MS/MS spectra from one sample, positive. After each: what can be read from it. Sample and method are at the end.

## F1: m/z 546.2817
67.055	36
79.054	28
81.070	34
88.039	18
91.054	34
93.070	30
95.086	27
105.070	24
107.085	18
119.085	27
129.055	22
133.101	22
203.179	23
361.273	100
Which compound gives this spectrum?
A weak lead: LPS 20:4, C26H44NO9P, [M+H]+. Retention 349 s.
Annotated peaks: 67.055 C5H7+; 79.054 C6H7+; 81.070 C6H9+; 88.039 C3H6NO2+; 91.054 C7H7+; 93.070 C7H9+; 95.086 C7H11+; 105.070 C8H9+; 107.085 C8H11+; 119.085 C9H11+; 129.055 C6H9O3+; 133.101 C10H13+; 203.179 C15H23+; 361.273 C23H37O3+

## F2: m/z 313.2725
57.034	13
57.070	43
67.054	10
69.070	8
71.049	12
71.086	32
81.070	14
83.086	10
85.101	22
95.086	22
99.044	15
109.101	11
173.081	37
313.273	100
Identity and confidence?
A weak lead: MG 16:0, C19H38O4, [M+H-H2O]+. Retention 358 s.
Annotated peaks: 57.034 C3H5O+; 57.070 C4H9+; 67.054 C5H7+; 69.070 C5H9+; 71.049 C4H7O+; 71.086 C5H11+; 81.070 C6H9+; 83.086 C6H11+; 85.101 C6H13+; 95.086 C7H11+; 99.044 C5H7O2+; 109.101 C8H13+; 313.273 precursor

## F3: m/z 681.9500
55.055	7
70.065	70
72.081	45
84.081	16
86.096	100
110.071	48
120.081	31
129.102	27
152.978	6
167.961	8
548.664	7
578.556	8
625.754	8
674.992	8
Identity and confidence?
By mass alone: 129.102 C6H13N2O+, 120.081 C8H10N+, 110.071 C5H8N3+, 86.096 C5H12N+, 84.081 C5H10N+, 72.081 C4H10N+, 70.065 C4H8N+, 55.055 C4H7+. Possible markers: 120.081 (phenylalanine immonium), 110.071 (histidine immonium), 86.096 (leucine or isoleucine immonium). Retention 346 s.

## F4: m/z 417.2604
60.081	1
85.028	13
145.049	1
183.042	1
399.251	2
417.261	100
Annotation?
Ion C23H38NaO5+, likely [M+Na]+ of C23H38O5; structure open. Retention 362 s.
Structure candidates for C23H38O5 [M+Na]+, most likely first: Gemeprost, CCCCC(C)(C)C(O)C=CC1C(O)CC(=O)C1CCCCC=CC(=O)OC 0.24; not listed 0.76
Annotated peaks: 85.028 C4H5O2+; 145.049 C6H9O4+; 399.251 C23H36NaO4+ (loss of H2O); 417.261 precursor

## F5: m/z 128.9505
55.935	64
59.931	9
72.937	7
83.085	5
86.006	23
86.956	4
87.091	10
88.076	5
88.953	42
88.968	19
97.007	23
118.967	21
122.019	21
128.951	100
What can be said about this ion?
Reads as inorganic or metal-containing ion. Retention 345 s.

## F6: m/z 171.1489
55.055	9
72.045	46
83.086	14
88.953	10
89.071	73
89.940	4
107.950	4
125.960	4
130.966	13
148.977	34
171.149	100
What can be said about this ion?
[M+H]+ of C9H18N2O; best candidate, uncertain: 3-Cyclohexyl-1,1-dimethylurea, CN(C)C(=O)NC1CCCCC1. Retention 371 s.
Structure candidates for C9H18N2O [M+H]+, most likely first: 3-Cyclohexyl-1,1-dimethylurea, CN(C)C(=O)NC1CCCCC1 0.57; not listed 0.43
Annotated peaks: 55.055 C4H7+; 72.045 C3H6NO+ (loss of C6H13N); 83.086 C6H11+ (loss of C3H8N2O); 89.071 C3H9N2O+ (loss of C6H10); 171.149 precursor

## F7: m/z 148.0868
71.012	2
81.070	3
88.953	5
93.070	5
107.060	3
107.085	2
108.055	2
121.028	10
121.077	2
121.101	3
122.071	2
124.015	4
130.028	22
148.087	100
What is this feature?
Tentative composition C8H10N3+. Retention 342 s.

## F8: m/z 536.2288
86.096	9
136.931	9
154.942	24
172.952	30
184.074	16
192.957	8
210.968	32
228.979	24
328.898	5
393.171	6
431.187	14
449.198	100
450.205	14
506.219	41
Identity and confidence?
Precursor loses CH2O to 506.219. By mass alone: 86.096 C5H12N+. Retention 365 s.

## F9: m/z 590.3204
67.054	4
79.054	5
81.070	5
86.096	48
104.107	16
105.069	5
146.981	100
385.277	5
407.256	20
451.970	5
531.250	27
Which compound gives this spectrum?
A weak lead: LPC 22:6, C30H50NO7P, [M+Na]+. Retention 358 s.
Annotated peaks: 67.054 C5H7+; 79.054 C6H7+; 81.070 C6H9+; 86.096 C5H12N+; 104.107 C5H14NO+; 105.069 C8H9+; 146.981 C2H5NaO4P+; 531.250 C27H41NaO7P+ (loss of C3H9N)

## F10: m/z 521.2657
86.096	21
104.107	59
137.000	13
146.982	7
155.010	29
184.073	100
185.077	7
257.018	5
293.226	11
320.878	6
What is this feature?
By mass alone: 104.107 C5H14NO+, 86.096 C5H12N+. Possible markers: 104.107 (choline). Retention 368 s.

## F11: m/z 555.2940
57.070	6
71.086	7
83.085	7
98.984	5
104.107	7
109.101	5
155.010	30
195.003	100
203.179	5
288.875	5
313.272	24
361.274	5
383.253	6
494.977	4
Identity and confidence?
Tentative composition C25H48O11P+. A better scan would help confirm this. Much of the strong signal is not assigned to this ion. Retention 362 s.

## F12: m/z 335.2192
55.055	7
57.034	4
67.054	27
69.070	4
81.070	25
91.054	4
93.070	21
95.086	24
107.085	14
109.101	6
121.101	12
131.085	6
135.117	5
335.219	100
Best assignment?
Ion C18H32NaO4+, likely [M+Na]+ of C18H32O4; structure open. Retention 341 s.
Annotated peaks: 55.055 C4H7+; 57.034 C3H5O+; 67.054 C5H7+; 69.070 C5H9+; 81.070 C6H9+; 91.054 C7H7+; 93.070 C7H9+; 95.086 C7H11+; 107.085 C8H11+; 109.101 C8H13+; 121.101 C9H13+; 131.085 C10H11+; 135.117 C10H15+; 335.219 precursor

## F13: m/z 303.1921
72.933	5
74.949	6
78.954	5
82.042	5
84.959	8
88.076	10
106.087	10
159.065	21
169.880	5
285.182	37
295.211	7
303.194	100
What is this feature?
Tentative composition C17H28NaO3+. A better scan would help confirm this. Retention 347 s.

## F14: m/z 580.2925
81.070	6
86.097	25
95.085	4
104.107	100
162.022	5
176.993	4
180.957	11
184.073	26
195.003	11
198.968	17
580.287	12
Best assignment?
By mass alone: 104.107 C5H14NO+, 86.097 C5H12N+, 81.070 C6H9+. Possible markers: 104.107 (choline). Retention 367 s.

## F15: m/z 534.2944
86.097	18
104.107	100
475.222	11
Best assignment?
Probably LPC 16:0, C24H50NO7P, as [M+K]+. Retention 372 s.
Annotated peaks: 86.097 C5H12N+; 104.107 C5H14NO+; 475.222 C21H41KO7P+ (loss of C3H9N)

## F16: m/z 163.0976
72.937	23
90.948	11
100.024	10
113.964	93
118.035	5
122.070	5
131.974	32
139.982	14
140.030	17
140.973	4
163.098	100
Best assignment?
Tentative composition C8H11N4+. This spectrum alone may not be enough to confirm it. Much of the strong signal is not assigned to this ion. Retention 352 s.

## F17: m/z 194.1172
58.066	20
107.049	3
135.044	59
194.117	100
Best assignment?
[M]+ of C11H16NO2; best candidate, uncertain: (4-carboxyphenyl)methyl-trimethylazanium, C[N+](C)(C)Cc1ccc(C(=O)O)cc1. Retention 368 s.
Structure candidates for C11H16NO2 [M]+, most likely first: (4-carboxyphenyl)methyl-trimethylazanium, C[N+](C)(C)Cc1ccc(C(=O)O)cc1 0.58; (3-carboxyphenyl)methyl-trimethylazanium, C[N+](C)(C)Cc1cccc(C(=O)O)c1 0.06; not listed 0.36
Annotated peaks: 58.066 C3H8N+; 107.049 C7H7O+ (loss of C4H9NO); 135.044 C8H7O2+ (loss of C3H9N); 194.117 precursor

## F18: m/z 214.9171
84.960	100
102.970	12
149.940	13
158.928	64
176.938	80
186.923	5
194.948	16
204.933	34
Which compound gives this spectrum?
Reads as inorganic or metal-containing ion. Retention 353 s.

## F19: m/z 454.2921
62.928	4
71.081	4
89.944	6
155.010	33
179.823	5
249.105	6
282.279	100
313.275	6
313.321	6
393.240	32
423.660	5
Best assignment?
Probably LPE 16:0, C21H44NO7P, as [M+H]+. Retention 343 s.
Annotated peaks: 155.010 C3H8O5P+; 282.279 C18H36NO+; 393.240 C19H38O6P+ (loss of C2H7NO)

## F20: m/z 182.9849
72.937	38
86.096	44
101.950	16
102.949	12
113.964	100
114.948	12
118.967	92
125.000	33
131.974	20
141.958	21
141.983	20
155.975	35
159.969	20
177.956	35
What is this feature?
Reads as inorganic or metal-containing ion. Retention 342 s.

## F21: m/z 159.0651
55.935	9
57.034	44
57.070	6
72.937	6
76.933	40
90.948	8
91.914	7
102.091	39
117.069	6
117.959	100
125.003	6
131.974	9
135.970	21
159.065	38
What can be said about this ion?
Tentative composition C7H11O4+. A better scan would help confirm this. Retention 372 s.

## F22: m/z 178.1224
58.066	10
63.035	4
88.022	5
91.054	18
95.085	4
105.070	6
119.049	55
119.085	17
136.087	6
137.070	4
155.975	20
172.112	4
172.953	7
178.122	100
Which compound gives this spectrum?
Ion C11H16NO+, likely [M]+ of C11H16NO; structure open. Retention 347 s.
Structure candidates for C11H16NO [M]+, most likely first: (2-formylphenyl)methyl-trimethylazanium, C[N+](C)(C)Cc1ccccc1C=O 0.17; trimethyl(phenacyl)azanium, C[N+](C)(C)CC(=O)c1ccccc1 0.14; (3-formylphenyl)methyl-trimethylazanium, C[N+](C)(C)Cc1cccc(C=O)c1 0.12; (4-formylphenyl)methyl-trimethylazanium, C[N+](C)(C)Cc1ccc(C=O)cc1 0.10; not listed 0.47
Annotated peaks: 58.066 C3H8N+; 91.054 C7H7+ (loss of C4H9NO); 95.085 C7H11+ (loss of C4H5NO); 105.070 C8H9+ (loss of C3H7NO); 119.049 C8H7O+ (loss of C3H9N); 119.085 C9H11+ (loss of C2H5NO); 178.122 precursor

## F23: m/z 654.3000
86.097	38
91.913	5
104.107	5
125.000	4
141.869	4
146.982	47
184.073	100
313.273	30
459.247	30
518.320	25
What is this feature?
By mass alone: 86.097 C5H12N+. Candidate ion formulas, none certain: C30H50NNaO11P+ 0.20. Retention 367 s.

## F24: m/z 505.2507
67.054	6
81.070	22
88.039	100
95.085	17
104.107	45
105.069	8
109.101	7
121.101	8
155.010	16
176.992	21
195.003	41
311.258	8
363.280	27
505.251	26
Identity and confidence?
Tentative composition C22H43NaO9P+. A better scan would help confirm this. Retention 354 s.

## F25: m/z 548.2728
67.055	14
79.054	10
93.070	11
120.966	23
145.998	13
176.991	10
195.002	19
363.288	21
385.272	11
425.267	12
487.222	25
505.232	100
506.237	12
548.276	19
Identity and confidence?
Probably LPE 22:6, C27H44NO7P, as [M+Na]+. Retention 359 s.
Annotated peaks: 67.055 C5H7+; 79.054 C6H7+; 93.070 C7H9+; 145.998 C2H6NNaO3P+; 176.991 C3H7NaO5P+; 195.002 C3H9NaO6P+; 363.288 C23H39O3+; 487.222 C25H37NaO6P+ (loss of C2H7NO); 505.232 C25H39NaO7P+ (loss of C2H5N); 548.276 precursor

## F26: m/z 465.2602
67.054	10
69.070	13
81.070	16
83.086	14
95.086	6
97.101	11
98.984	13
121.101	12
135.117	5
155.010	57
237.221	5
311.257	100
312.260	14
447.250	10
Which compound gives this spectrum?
A weak lead: LPG 16:1, C22H43O9P, [M+H-H2O]+. Retention 353 s.
Annotated peaks: 67.054 C5H7+; 69.070 C5H9+; 81.070 C6H9+; 83.086 C6H11+; 95.086 C7H11+; 97.101 C7H13+; 98.984 H4O4P+; 121.101 C9H13+; 135.117 C10H15+; 155.010 C3H8O5P+; 237.221 C16H29O+; 311.257 C19H35O3+; 447.250 C22H40O7P+ (loss of H2O)

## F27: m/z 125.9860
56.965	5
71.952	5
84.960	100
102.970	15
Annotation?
Probably not a sample metabolite as such: calcium adduct ion, CaC3H4NO2+. Retention 342 s.

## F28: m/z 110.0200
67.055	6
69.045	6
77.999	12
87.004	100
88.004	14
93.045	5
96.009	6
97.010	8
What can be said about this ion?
Probably not a sample metabolite as such: magnesium adduct ion, MgC2H4N3O+. A better scan would help confirm this. Retention 352 s.

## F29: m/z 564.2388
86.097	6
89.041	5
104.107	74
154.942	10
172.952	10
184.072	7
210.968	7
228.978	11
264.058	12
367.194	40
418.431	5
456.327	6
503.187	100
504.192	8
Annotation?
By mass alone: 104.107 C5H14NO+, 86.097 C5H12N+. Possible markers: 104.107 (choline). Retention 361 s.

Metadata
Sample origin: Mus musculus
Acquired on: Q Exactive
Preparation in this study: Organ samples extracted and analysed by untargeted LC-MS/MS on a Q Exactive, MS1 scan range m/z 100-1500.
Sex: female
Data set: ABX 3D Mouse Plates 22-28
Keywords: 3DMouse
MassIVE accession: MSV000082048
